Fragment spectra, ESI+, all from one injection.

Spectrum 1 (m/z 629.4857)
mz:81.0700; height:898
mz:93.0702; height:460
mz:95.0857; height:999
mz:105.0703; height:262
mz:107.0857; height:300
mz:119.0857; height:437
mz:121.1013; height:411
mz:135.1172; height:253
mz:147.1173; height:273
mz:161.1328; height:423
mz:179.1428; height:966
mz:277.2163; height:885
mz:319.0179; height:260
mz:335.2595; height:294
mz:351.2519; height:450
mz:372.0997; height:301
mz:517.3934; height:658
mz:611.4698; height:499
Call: Fragments with one fitting formula: 95.0857 C7H11+, 93.0702 C7H9+, 81.0700 C6H9+. Retention 351 s.

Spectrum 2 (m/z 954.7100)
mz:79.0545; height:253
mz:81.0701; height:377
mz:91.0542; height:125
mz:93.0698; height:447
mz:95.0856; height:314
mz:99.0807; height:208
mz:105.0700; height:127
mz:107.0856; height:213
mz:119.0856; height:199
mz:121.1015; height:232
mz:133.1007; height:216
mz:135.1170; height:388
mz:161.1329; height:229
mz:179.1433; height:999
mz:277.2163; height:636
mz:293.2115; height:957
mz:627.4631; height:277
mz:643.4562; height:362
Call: Fragments with one fitting formula: 135.1170 C10H15+, 93.0698 C7H9+, 81.0701 C6H9+. Retention 393 s.

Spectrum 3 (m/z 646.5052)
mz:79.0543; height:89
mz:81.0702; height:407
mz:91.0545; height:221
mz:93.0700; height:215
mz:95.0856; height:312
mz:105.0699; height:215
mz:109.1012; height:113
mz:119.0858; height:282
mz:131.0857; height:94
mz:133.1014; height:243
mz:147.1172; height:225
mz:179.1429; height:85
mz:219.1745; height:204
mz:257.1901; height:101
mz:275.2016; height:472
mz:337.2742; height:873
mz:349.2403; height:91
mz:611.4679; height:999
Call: Best ion formula, uncertain: C39H68NO6+. Retention 370 s.

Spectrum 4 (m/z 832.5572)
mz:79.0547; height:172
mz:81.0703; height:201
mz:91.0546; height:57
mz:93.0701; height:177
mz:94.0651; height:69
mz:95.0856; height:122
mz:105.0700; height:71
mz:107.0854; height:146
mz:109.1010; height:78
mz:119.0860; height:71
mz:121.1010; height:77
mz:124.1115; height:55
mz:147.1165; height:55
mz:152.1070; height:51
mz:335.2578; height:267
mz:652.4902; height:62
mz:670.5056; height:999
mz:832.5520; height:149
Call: Neutral losses: C6H10O5 to 670.5056. Fragments with one fitting formula: 93.0701 C7H9+, 81.0703 C6H9+, 79.0547 C6H7+. Retention 368 s.

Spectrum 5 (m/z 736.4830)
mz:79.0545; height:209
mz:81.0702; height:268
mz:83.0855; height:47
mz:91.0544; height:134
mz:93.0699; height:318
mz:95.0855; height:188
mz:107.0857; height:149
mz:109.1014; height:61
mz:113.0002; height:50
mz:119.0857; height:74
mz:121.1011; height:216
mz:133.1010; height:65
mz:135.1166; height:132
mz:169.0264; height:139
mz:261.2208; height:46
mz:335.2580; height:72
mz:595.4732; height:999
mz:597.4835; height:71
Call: Fragments with one fitting formula: 93.0699 C7H9+, 81.0702 C6H9+, 79.0545 C6H7+. Retention 411 s.

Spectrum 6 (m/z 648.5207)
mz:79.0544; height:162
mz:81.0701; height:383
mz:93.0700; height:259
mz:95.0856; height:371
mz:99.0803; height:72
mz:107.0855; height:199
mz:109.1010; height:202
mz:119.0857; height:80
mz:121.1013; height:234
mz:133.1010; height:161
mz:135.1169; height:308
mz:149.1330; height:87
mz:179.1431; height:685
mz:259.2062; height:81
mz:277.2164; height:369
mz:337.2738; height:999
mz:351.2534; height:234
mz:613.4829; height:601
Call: Best ion formula, uncertain: C39H70NO6+. Retention 380 s.

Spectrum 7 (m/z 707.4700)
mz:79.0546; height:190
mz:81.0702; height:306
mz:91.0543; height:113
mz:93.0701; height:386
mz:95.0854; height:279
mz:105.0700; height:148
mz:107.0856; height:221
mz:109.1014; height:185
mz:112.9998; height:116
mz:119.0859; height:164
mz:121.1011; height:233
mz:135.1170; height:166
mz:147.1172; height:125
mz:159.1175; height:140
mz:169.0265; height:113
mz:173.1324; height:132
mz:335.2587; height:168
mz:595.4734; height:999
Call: Likely formula C40H67O8P ([M+H]+, ion C40H68O8P+). Confidence 0.86. Retention 438 s.
Structure candidates for C40H67O8P [M+H]+, most likely first: CCC=CCC=CCC=CCCCCCCCC(=O)OCC(COP(=O)(O)OC)OC(=O)CCCCCCCC=CCC=CCC=CCC 30%; CCC=CCC=CCC=CCCCCCCCCCC(=O)OC(COC(=O)CCCCCC=CCC=CCC=CCC)COP(=O)(O)OC 4%; CCC=CCC=CCC=CCC=CCCCCCC(=O)OC(COC(=O)CCCCCCCC=CCC=CCCCC)COP(=O)(O)OC (in silico) 4%; something else 62%

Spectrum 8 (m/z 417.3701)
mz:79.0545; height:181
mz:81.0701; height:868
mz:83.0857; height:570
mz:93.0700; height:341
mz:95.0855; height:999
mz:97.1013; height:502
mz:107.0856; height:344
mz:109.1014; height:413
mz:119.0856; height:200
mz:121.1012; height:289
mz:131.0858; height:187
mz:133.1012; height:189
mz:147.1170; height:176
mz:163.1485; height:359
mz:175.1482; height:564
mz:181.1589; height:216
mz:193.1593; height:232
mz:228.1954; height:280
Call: Formula candidates: C23H49N2O4+ (score 0.25, explains 100%). Fragments with one fitting formula: 95.0855 C7H11+, 83.0857 C6H11+, 81.0701 C6H9+. Retention 346 s.

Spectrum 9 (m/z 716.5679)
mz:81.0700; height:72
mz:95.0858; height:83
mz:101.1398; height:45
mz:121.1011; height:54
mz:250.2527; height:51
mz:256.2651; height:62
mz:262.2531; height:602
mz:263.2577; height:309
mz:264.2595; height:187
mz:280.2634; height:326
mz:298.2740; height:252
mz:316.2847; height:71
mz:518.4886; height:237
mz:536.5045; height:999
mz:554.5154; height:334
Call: Tentatively the lipid HexCer 34:1;O3 (C40H77NO9, [M+H]+). Confidence 0.50. Retention 373 s.

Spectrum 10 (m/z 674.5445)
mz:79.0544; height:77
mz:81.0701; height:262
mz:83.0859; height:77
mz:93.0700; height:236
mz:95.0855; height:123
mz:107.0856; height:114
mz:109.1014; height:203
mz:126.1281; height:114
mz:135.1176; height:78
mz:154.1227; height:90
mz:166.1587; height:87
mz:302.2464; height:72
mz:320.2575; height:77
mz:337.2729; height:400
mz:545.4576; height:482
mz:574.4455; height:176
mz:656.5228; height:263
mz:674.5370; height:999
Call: Fragments with one fitting formula: 109.1014 C8H13+, 93.0700 C7H9+, 81.0701 C6H9+. Retention 451 s.

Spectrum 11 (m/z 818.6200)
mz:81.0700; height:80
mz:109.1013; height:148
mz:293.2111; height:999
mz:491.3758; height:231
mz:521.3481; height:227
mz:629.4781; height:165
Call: Fragments with one fitting formula: 109.1013 C8H13+, 81.0700 C6H9+. Retention 387 s.

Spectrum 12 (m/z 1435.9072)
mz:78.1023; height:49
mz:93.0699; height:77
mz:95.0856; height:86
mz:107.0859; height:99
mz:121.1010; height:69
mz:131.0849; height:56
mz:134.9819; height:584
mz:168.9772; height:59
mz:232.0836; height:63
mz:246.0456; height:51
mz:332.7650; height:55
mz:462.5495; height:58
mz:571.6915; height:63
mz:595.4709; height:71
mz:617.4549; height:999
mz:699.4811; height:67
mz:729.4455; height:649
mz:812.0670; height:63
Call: Best ion formula, uncertain: C80H134NaO16P2+. Another ion of the same compound would help confirm this. Much of the strong signal is not assigned to this ion. Retention 420 s.

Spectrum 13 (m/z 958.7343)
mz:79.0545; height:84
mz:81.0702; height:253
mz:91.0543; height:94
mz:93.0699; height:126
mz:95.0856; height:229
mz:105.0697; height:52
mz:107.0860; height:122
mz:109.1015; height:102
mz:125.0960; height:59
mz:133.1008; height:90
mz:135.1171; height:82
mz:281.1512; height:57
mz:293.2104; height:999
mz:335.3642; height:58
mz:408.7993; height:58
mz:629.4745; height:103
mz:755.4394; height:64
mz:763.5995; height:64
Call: Fragments with one fitting formula: 95.0856 C7H11+, 93.0699 C7H9+, 81.0702 C6H9+. Retention 429 s.

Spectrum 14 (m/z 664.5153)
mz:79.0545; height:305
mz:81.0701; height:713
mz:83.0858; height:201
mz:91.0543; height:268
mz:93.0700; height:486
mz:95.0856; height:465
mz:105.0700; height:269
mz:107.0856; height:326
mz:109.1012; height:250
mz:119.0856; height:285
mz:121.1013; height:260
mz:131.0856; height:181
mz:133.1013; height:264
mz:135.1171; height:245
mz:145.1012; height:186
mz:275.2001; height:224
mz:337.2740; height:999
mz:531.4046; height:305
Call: Best ion formula, uncertain: C39H70NO7+. Retention 358 s.

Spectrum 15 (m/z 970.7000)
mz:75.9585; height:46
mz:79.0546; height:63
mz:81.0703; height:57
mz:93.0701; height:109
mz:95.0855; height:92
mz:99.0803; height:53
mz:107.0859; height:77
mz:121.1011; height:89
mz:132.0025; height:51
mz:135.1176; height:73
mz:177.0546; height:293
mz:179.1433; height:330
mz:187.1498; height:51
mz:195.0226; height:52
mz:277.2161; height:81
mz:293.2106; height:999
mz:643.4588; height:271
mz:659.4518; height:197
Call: Fragments with one fitting formula: 107.0859 C8H11+, 95.0855 C7H11+, 93.0701 C7H9+. Retention 377 s.

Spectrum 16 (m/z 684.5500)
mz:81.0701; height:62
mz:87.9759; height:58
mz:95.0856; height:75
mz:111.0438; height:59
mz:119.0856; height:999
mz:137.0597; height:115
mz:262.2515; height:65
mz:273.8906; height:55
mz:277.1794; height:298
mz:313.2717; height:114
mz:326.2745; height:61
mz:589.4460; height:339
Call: Fragments with one fitting formula: 119.0856 C9H11+, 95.0856 C7H11+, 81.0701 C6H9+. Retention 374 s.

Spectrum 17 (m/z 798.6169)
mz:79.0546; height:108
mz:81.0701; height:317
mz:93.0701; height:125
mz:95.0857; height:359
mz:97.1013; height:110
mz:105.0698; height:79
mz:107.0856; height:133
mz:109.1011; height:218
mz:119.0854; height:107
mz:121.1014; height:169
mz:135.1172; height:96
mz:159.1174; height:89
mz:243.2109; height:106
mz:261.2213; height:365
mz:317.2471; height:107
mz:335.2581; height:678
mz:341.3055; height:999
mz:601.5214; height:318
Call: Fragments with one fitting formula: 109.1011 C8H13+, 95.0857 C7H11+, 81.0701 C6H9+. Retention 435 s.

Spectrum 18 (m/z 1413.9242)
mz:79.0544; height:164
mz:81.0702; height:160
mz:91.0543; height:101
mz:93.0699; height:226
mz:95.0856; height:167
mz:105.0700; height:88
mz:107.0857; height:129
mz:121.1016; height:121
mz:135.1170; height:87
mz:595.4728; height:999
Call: Best ion formula, uncertain: C80H135O16P2+. Class: Glycerophospholipids. Another ion of the same compound would help confirm this. Confidence 0.89. Retention 446 s.

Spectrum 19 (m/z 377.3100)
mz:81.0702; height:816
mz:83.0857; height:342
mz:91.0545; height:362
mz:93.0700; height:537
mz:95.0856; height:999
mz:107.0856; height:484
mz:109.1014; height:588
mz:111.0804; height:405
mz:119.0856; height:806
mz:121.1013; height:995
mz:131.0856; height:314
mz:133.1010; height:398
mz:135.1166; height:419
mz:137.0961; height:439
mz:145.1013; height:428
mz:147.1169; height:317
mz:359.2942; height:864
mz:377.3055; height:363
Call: Fragments with one fitting formula: 119.0856 C9H11+, 95.0856 C7H11+, 81.0702 C6H9+. Retention 340 s.

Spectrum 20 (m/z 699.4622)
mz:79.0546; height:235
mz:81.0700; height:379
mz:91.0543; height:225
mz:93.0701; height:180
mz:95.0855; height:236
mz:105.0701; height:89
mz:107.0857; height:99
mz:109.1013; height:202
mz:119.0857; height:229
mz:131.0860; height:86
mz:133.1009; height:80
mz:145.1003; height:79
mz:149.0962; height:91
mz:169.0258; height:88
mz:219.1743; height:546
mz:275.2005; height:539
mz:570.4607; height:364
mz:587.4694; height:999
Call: Fragments with one fitting formula: 95.0855 C7H11+, 81.0700 C6H9+, 79.0546 C6H7+. Retention 437 s.

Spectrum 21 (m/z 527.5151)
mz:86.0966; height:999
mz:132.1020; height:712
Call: Formula candidates: C32H67N2O3+ (score 0.86, explains 79%). The first would be C32H66N2O3 as [M+H]+. Fragments with one fitting formula: 132.1020 C6H14NO2+, 86.0966 C5H12N+. Commonly read as 86.0966 (leucine or isoleucine immonium), though other structures fit. Retention 424 s.

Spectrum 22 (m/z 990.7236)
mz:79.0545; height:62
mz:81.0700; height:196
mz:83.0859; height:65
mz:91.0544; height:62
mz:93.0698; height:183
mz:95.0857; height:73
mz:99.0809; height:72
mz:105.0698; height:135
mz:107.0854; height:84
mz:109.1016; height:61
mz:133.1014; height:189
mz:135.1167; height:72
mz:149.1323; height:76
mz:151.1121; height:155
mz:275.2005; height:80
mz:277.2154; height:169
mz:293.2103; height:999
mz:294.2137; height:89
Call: Fragments with one fitting formula: 133.1014 C10H13+, 93.0698 C7H9+, 81.0700 C6H9+. Retention 361 s.

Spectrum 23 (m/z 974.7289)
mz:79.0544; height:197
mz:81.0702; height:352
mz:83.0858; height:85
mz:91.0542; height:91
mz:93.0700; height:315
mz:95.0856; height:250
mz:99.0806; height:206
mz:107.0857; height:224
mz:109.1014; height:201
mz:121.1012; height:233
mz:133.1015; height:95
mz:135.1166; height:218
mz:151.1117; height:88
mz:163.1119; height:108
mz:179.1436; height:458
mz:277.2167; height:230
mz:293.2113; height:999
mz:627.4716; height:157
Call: Best ion formula, uncertain: C57H100NO11+. Another ion of the same compound would help confirm this. Confidence 0.53. Retention 373 s.

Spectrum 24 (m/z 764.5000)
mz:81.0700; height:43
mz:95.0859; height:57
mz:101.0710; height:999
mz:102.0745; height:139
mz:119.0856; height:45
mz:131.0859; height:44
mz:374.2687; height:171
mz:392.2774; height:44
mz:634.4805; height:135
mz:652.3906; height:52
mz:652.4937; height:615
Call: Fragments with one fitting formula: 101.0710 C4H9N2O+, 95.0859 C7H11+. Retention 458 s.

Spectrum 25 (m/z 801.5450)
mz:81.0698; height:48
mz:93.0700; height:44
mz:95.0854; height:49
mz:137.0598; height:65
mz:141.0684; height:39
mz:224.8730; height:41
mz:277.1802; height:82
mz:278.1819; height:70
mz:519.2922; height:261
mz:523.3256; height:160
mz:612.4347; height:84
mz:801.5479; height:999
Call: Fragments with one fitting formula: 95.0854 C7H11+, 93.0700 C7H9+, 81.0698 C6H9+. Retention 401 s.

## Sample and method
Source: Cucumis melo
MS platform: Q Exactive
Time: 5 days
Material: root, start section
Treatment: uninoculated control
Study: bacterized roots
